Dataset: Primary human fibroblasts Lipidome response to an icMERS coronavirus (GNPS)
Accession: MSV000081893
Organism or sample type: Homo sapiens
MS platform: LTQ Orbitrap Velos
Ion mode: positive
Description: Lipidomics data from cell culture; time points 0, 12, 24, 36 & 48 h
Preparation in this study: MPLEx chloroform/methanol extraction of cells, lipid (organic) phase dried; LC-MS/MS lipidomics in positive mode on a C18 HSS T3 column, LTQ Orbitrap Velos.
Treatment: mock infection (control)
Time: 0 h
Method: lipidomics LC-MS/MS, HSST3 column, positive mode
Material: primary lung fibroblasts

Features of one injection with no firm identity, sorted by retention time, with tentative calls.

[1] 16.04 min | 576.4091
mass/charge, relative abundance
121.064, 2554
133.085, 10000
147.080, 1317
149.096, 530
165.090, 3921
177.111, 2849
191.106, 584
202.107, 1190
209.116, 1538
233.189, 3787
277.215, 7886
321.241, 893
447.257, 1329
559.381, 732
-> Tentatively Anapoe-X-114, CC(C)(C)CC(C)(C)c1ccc(OCCOCCOCCOCCOCCOCCOCCOCCO)cc1 or a related isomer (C30H54O9, [M+NH4]+). Class: Benzene and substituted derivatives.
Chance of each structure for C30H54O9 [M+NH4]+: Anapoe-X-114, CC(C)(C)CC(C)(C)c1ccc(OCCOCCOCCOCCOCCOCCOCCOCCO)cc1, p=36% | something else, p=64%
Assigned peaks: 559.381 C30H55O9+ (NH3 lost) | 447.257 C22H39O9+ | 277.215 C18H29O2+ | 233.189 C16H25O+ | 209.116 C12H17O3+ | 202.107 C9H16NO4+ | 191.106 C12H15O2+ | 177.111 C8H17O4+ | 165.090 C10H13O2+ | 149.096 C10H13O+ | 147.080 C10H11O+ | 133.085 C6H13O3+ | 121.064 C8H9O+

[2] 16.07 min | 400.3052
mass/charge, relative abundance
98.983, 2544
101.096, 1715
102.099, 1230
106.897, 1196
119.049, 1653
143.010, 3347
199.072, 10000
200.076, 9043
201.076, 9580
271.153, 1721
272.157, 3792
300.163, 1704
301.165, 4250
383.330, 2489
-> Tentative composition C22H42NO5+. A better scan would help confirm this. Much of the strong signal is not assigned to this ion.

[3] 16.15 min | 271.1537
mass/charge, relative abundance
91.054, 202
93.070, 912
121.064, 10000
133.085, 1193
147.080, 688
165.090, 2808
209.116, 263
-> Tentatively 2-[2-[2-(2-phenoxyethoxy)ethoxy]ethoxy]ethanol, OCCOCCOCCOCCOc1ccccc1 or a related isomer (C14H22O5, [M+H]+). Class: Phenol ethers.
Chance of each structure for C14H22O5 [M+H]+: 2-[2-[2-(2-phenoxyethoxy)ethoxy]ethoxy]ethanol, OCCOCCOCCOCCOc1ccccc1, p=43% | something else, p=57%
Assigned peaks: 165.090 C10H13O2+ | 147.080 C10H11O+ | 133.085 C6H13O3+ | 121.064 C8H9O+ | 93.070 C7H9+

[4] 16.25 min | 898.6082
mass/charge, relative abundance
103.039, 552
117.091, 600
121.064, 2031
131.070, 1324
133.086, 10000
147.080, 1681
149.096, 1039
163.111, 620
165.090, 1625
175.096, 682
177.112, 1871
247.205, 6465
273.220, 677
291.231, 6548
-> Tentatively CCCCCCCCCc1ccc(OCCOCCOCCOCCOCCOCCOCCOCCOCCOCCOCCOCCOCCOCCOCCO)cc1 or a related isomer (C45H84O16, [M+NH4]+).
Chance of each structure for C45H84O16 [M+NH4]+: CCCCCCCCCc1ccc(OCCOCCOCCOCCOCCOCCOCCOCCOCCOCCOCCOCCOCCOCCOCCO)cc1, p=13% | CCCCCC(C)(CC)c1ccc(OCCOCCOCCOCCOCCOCCOCCOCCOCCOCCOCCOCCOCCOCCOCCO)cc1, p=4% | something else, p=83%
Assigned peaks: 291.231 C19H31O2+ | 273.220 C19H29O+ | 247.205 C17H27O+ | 177.112 C8H17O4+ | 175.096 C8H15O4+ | 165.090 C10H13O2+ | 163.111 C11H15O+ | 149.096 C10H13O+ | 147.080 C10H11O+ | 133.086 C6H13O3+ | 131.070 C6H11O3+ | 121.064 C8H9O+ | 117.091 C6H13O2+ | 103.039 C4H7O3+

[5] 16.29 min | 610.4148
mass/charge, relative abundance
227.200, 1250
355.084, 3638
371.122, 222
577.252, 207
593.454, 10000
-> Reads as siloxane background ion. A better scan would help confirm this.

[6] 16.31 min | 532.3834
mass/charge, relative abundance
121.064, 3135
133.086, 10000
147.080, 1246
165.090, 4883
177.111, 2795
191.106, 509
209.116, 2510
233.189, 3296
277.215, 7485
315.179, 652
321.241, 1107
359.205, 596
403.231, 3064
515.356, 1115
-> Tentatively CC(C)(C)CC(C)(C)c1ccc(OCCOCCOCCOCCOCCOCCOCCO)cc1 or a related isomer (C28H50O8, [M+NH4]+). Class: Benzene and substituted derivatives.
Chance of each structure for C28H50O8 [M+NH4]+: CC(C)(C)CC(C)(C)c1ccc(OCCOCCOCCOCCOCCOCCOCCO)cc1, p=43% | something else, p=57%
Assigned peaks: 515.356 C28H51O8+ (NH3 lost) | 403.231 C20H35O8+ | 359.205 C18H31O7+ | 315.179 C16H27O6+ | 277.215 C18H29O2+ | 233.189 C16H25O+ | 209.116 C12H17O3+ | 191.106 C12H15O2+ | 165.090 C10H13O2+ | 147.080 C10H11O+ | 121.064 C8H9O+

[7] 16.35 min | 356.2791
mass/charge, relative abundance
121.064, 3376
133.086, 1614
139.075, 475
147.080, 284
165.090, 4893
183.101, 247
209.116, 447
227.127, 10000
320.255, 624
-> Tentatively CC(C)(C)CC(C)(C)c1ccc(OCCOCCOCCO)cc1 or a related isomer (C20H34O4, [M+NH4]+). Class: Benzene and substituted derivatives.
Chance of each structure for C20H34O4 [M+NH4]+: CC(C)(C)CC(C)(C)c1ccc(OCCOCCOCCO)cc1, p=38% | CCCCCC(C)(C)c1ccc(OCCOCCOCCO)cc1, p=6% | something else, p=56%
Assigned peaks: 227.127 C12H19O4+ | 165.090 C10H13O2+ | 139.075 C8H11O2+ | 121.064 C8H9O+

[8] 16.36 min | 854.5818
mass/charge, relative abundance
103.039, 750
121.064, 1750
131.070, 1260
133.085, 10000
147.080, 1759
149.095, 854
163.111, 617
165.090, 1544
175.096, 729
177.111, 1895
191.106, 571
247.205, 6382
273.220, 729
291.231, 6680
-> Tentatively CCCCCCCCCc1ccc(OCCOCCOCCOCCOCCOCCOCCOCCOCCOCCOCCOCCOCCOCCO)cc1 or a related isomer (C43H80O15, [M+NH4]+). Class: Phenol ethers.
Chance of each structure for C43H80O15 [M+NH4]+: CCCCCCCCCc1ccc(OCCOCCOCCOCCOCCOCCOCCOCCOCCOCCOCCOCCOCCOCCO)cc1, p=12% | CCC(C)CCC(CC)c1ccc(OCCOCCOCCOCCOCCOCCOCCOCCOCCOCCOCCOCCOCCOCCO)cc1, p=4% | CCCCCCC(C)(C)c1ccc(OCCOCCOCCOCCOCCOCCOCCOCCOCCOCCOCCOCCOCCOCCO)cc1, p=3% | something else, p=81%
Assigned peaks: 291.231 C19H31O2+ | 273.220 C19H29O+ | 247.205 C17H27O+ | 191.106 C12H15O2+ | 177.111 C8H17O4+ | 175.096 C8H15O4+ | 165.090 C10H13O2+ | 163.111 C11H15O+ | 149.095 C10H13O+ | 147.080 C10H11O+ | 133.085 C6H13O3+ | 131.070 C6H11O3+ | 121.064 C8H9O+ | 103.039 C4H7O3+

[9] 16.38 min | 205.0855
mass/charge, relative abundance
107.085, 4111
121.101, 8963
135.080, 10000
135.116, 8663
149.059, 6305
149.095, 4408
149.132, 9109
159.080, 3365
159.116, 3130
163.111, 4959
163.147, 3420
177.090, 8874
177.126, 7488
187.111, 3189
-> Likely formula C12H12O3 ([M+H]+, ion C12H13O3+).
Assigned peaks: 177.090 C11H13O2+ (CO lost) | 159.080 C11H11O+ (CH2O2 lost) | 149.095 C10H13O+ (C2O2 lost) | 149.059 C9H9O2+ (C3H4O lost) | 135.080 C9H11O+ (C3H2O2 lost) | 121.101 C9H13+ (C3O3 lost) | 107.085 C8H11+ (C4H2O3 lost)

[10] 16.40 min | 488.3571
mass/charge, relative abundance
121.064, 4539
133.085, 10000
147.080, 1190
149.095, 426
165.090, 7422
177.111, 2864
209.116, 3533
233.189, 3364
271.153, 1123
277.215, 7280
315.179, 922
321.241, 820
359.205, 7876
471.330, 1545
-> Tentatively CC(C)(C)CC(C)(C)c1ccc(OCCOCCOCCOCCOCCOCCO)cc1 or a related isomer (C26H46O7, [M+NH4]+).
Chance of each structure for C26H46O7 [M+NH4]+: CC(C)(C)CC(C)(C)c1ccc(OCCOCCOCCOCCOCCOCCO)cc1, p=42% | something else, p=58%
Assigned peaks: 471.330 C26H47O7+ (NH3 lost) | 359.205 C18H31O7+ | 315.179 C16H27O6+ | 271.153 C14H23O5+ | 233.189 C16H25O+ | 209.116 C12H17O3+ | 165.090 C10H13O2+ | 149.095 C10H13O+ | 147.080 C10H11O+ | 121.064 C8H9O+

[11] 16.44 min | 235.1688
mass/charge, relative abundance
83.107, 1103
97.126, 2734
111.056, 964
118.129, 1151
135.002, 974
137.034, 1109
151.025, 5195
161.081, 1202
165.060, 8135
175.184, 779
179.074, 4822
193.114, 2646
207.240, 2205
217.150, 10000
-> Ion formula C15H23O2+; adduct and structure open. A better scan would help confirm this. Much of the strong signal is not assigned to this ion.

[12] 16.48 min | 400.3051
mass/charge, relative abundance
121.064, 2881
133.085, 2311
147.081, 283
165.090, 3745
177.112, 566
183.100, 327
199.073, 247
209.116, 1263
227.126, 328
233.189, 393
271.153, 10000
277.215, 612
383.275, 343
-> Tentatively Triton X-45(n=4), CC(C)(C)CC(C)(C)c1ccc(OCCOCCOCCOCCO)cc1 or a related isomer (C22H38O5, [M+NH4]+).
Chance of each structure for C22H38O5 [M+NH4]+: Triton X-45(n=4), CC(C)(C)CC(C)(C)c1ccc(OCCOCCOCCOCCO)cc1, p=43% | CCCCCC(C)(C)c1ccc(OCCOCCOCCOCCO)cc1, p=4% | something else, p=53%
Assigned peaks: 271.153 C14H23O5+ | 209.116 C12H17O3+ | 165.090 C10H13O2+ | 121.064 C8H9O+

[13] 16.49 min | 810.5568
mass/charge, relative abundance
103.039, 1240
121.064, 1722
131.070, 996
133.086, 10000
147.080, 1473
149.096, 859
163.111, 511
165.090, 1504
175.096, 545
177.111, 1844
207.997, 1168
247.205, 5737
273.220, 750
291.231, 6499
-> Tentatively CCCCCCCCCc1ccc(OCCOCCOCCOCCOCCOCCOCCOCCOCCOCCOCCOCCOCCO)cc1 or a related isomer (C41H76O14, [M+NH4]+).
Chance of each structure for C41H76O14 [M+NH4]+: CCCCCCCCCc1ccc(OCCOCCOCCOCCOCCOCCOCCOCCOCCOCCOCCOCCOCCO)cc1, p=22% | CCC(C)CCC(CC)c1ccc(OCCOCCOCCOCCOCCOCCOCCOCCOCCOCCOCCOCCOCCO)cc1, p=6% | CCCCCCC(C)(C)c1ccc(OCCOCCOCCOCCOCCOCCOCCOCCOCCOCCOCCOCCOCCO)cc1, p=5% | CCCCCC(C)(CC)c1ccc(OCCOCCOCCOCCOCCOCCOCCOCCOCCOCCOCCOCCOCCO)cc1, p=4% | something else, p=63%
Assigned peaks: 291.231 C19H31O2+ | 273.220 C19H29O+ | 247.205 C17H27O+ | 177.111 C8H17O4+ | 175.096 C8H15O4+ | 165.090 C10H13O2+ | 163.111 C11H15O+ | 149.096 C10H13O+ | 147.080 C10H11O+ | 133.086 C6H13O3+ | 131.070 C6H11O3+ | 121.064 C8H9O+ | 103.039 C4H7O3+

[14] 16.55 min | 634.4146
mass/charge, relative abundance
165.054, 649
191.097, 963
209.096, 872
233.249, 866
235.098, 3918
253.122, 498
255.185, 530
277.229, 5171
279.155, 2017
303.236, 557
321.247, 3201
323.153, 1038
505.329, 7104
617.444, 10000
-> Ion formula C32H60NO11+; adduct and structure open. A better scan would help confirm this. Much of the strong signal is not assigned to this ion.

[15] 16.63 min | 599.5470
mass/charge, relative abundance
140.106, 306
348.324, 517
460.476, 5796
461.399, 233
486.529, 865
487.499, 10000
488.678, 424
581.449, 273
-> Likely formula C35H66N8 ([M+H]+, ion C35H67N8+). A better scan would help confirm this.
Chance of each structure for C35H66N8 [M+H]+: CC(C)(C)CC(C)(C)Nc1nc2nc(n1)N(C1CC(C)(C)NC(C)(C)C1)CCCCCCN2C1CC(C)(C)NC(C)(C)C1, p=20% | Cc1nc(NC2CCCCC2)nc(N(CCCCCCN(C)C2CC(C)(C)NC(C)(C)C2)C2CC(C)(C)NC(C)(C)C2)n1, p=5% | something else, p=75%

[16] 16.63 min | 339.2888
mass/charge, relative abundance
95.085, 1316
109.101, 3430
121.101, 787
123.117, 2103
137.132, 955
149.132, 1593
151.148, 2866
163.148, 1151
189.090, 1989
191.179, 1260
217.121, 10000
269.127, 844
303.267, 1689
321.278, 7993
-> Ion formula C21H39O3+; adduct and structure open.
Assigned peaks: 321.278 C21H37O2+ (H2O lost) | 303.267 C21H35O+ (2 H2O lost) | 191.179 C14H23+ | 163.148 C12H19+ | 151.148 C11H19+ | 149.132 C11H17+ | 137.132 C10H17+ | 123.117 C9H15+ | 121.101 C9H13+ | 109.101 C8H13+ | 95.085 C7H11+

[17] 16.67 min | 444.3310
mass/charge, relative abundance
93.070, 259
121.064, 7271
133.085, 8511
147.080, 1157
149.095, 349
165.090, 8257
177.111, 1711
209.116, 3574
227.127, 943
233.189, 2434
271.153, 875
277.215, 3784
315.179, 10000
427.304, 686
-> Tentatively CC(C)(C)CC(C)(C)c1ccc(OCCOCCOCCOCCOCCO)cc1 or a related isomer (C24H42O6, [M+NH4]+). Class: Benzene and substituted derivatives.
Chance of each structure for C24H42O6 [M+NH4]+: CC(C)(C)CC(C)(C)c1ccc(OCCOCCOCCOCCOCCO)cc1, p=41% | CCCCCC(C)(C)c1ccc(OCCOCCOCCOCCOCCO)cc1, p=4% | something else, p=55%
Assigned peaks: 427.304 C24H43O6+ (NH3 lost) | 315.179 C16H27O6+ | 271.153 C14H23O5+ | 233.189 C16H25O+ | 227.127 C12H19O4+ | 209.116 C12H17O3+ | 165.090 C10H13O2+ | 147.080 C10H11O+ | 121.064 C8H9O+

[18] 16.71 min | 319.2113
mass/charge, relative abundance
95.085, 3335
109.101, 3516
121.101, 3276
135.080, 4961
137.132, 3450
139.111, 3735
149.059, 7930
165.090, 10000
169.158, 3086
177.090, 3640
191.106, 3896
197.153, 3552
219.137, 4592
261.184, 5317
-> Small ions: 137.132 C10H17+, 109.101 C8H13+, 95.085 C7H11+. Candidate ion formulas, none certain: C17H27N4O2+ (91% of fragment height).

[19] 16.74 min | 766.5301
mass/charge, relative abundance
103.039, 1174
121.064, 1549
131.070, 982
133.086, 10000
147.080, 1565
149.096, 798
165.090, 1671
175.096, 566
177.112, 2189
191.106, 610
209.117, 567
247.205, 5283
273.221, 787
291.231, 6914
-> Tentatively CCCCCCCCCc1ccc(OCCOCCOCCOCCOCCOCCOCCOCCOCCOCCOCCOCCO)cc1 or a related isomer (C39H72O13, [M+NH4]+).
Chance of each structure for C39H72O13 [M+NH4]+: CCCCCCCCCc1ccc(OCCOCCOCCOCCOCCOCCOCCOCCOCCOCCOCCOCCO)cc1, p=20% | CCC(C)CCC(CC)c1ccc(OCCOCCOCCOCCOCCOCCOCCOCCOCCOCCOCCOCCO)cc1, p=4% | CCCCCCC(C)(C)c1ccc(OCCOCCOCCOCCOCCOCCOCCOCCOCCOCCOCCOCCO)cc1, p=3% | something else, p=73%
Assigned peaks: 291.231 C19H31O2+ | 273.221 C19H29O+ | 247.205 C17H27O+ | 209.117 C12H17O3+ | 191.106 C12H15O2+ | 177.112 C8H17O4+ | 175.096 C8H15O4+ | 165.090 C10H13O2+ | 149.096 C10H13O+ | 147.080 C10H11O+ | 133.086 C6H13O3+ | 131.070 C6H11O3+ | 121.064 C8H9O+ | 103.039 C4H7O3+

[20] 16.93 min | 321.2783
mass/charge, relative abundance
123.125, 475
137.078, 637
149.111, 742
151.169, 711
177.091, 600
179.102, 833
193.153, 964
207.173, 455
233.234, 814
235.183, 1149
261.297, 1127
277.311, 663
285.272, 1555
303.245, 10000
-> Ion formula C21H37O2+; adduct and structure open. A better scan would help confirm this. Much of the strong signal is not assigned to this ion.

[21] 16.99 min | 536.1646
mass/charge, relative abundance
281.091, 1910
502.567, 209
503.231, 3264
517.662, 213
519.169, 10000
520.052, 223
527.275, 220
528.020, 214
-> Reads as siloxane background ion. A better scan would help confirm this.

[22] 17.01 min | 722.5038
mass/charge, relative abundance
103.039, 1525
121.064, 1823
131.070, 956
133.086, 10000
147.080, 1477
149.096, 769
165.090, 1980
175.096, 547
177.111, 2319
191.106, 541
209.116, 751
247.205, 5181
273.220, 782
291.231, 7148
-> Tentatively CCCCCCCCCc1ccc(OCCOCCOCCOCCOCCOCCOCCOCCOCCOCCOCCO)cc1 or a related isomer (C37H68O12, [M+NH4]+).
Chance of each structure for C37H68O12 [M+NH4]+: CCCCCCCCCc1ccc(OCCOCCOCCOCCOCCOCCOCCOCCOCCOCCOCCO)cc1, p=22% | CCCCCCC(C)(C)c1ccc(OCCOCCOCCOCCOCCOCCOCCOCCOCCOCCOCCO)cc1, p=5% | CCC(C)CCC(CC)c1ccc(OCCOCCOCCOCCOCCOCCOCCOCCOCCOCCOCCO)cc1, p=5% | CCCCCC(C)(CC)c1ccc(OCCOCCOCCOCCOCCOCCOCCOCCOCCOCCOCCO)cc1, p=4% | something else, p=64%
Assigned peaks: 291.231 C19H31O2+ | 273.220 C19H29O+ | 247.205 C17H27O+ | 209.116 C12H17O3+ | 191.106 C12H15O2+ | 177.111 C8H17O4+ | 175.096 C8H15O4+ | 165.090 C10H13O2+ | 149.096 C10H13O+ | 147.080 C10H11O+ | 133.086 C6H13O3+ | 131.070 C6H11O3+ | 121.064 C8H9O+ | 103.039 C4H7O3+

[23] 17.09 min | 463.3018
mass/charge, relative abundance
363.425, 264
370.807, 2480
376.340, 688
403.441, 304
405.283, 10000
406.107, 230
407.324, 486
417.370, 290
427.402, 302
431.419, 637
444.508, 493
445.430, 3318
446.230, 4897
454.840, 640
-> Ion formula C25H44NaO6+; adduct and structure open. Another ion of the same compound would help confirm this. Much of the strong signal is not assigned to this ion.

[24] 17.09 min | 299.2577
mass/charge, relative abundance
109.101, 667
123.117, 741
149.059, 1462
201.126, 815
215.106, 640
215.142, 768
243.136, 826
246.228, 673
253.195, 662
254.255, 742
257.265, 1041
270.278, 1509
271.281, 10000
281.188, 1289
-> Tentative composition C18H35O3+. A better scan would help confirm this.

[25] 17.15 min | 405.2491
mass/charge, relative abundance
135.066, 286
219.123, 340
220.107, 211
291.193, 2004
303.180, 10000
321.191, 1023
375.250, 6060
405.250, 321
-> Candidate ion formulas, none certain: C21H33N4O4+ (100% of fragment height).

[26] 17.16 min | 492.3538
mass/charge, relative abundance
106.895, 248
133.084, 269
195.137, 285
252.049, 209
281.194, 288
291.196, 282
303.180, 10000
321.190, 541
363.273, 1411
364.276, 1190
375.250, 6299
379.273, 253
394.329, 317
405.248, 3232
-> No annotation.

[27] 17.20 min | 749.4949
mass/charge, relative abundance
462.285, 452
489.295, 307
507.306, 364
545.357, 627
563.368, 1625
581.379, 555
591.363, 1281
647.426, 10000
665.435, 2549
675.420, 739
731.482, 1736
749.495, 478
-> Precursor loses H2O to 731.482. Candidate ion formulas, none certain: C46H69O8+ (93% of fragment height); C41H69N2O10+ (100% of fragment height). The first would be C46H68O8 as [M+H]+. Assuming C46H69O8+: fragment formulas: 731.482 C46H67O7+, 675.420 C42H59O7+, 665.435 C41H61O7+, 647.426 C41H59O6+, 591.363 C37H51O6+, 581.379 C36H53O6+, 563.368 C36H51O5+, 545.357 C36H49O4+.

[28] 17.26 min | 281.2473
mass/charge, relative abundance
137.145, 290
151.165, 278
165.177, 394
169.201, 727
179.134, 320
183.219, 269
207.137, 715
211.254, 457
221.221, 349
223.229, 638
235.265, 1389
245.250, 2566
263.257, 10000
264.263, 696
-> Tentative composition C18H33O2+. A better scan would help confirm this. Much of the strong signal is not assigned to this ion.

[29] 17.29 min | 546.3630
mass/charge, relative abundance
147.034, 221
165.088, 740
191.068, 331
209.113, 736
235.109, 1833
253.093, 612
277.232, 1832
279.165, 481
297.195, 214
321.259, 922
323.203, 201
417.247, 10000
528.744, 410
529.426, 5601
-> Likely formula C28H48O9 ([M+NH4]+, ion C28H52NO9+). Class: Benzene and substituted derivatives. A better scan would help confirm this.
Chance of each structure for C28H48O9 [M+NH4]+: CC(C)(C)CC(C)(C)c1ccc(OCCOCCOCCOCCOCCOCCOCC(=O)O)cc1 (in silico), p=19% | something else, p=81%
Assigned peaks: 417.247 C21H37O8+
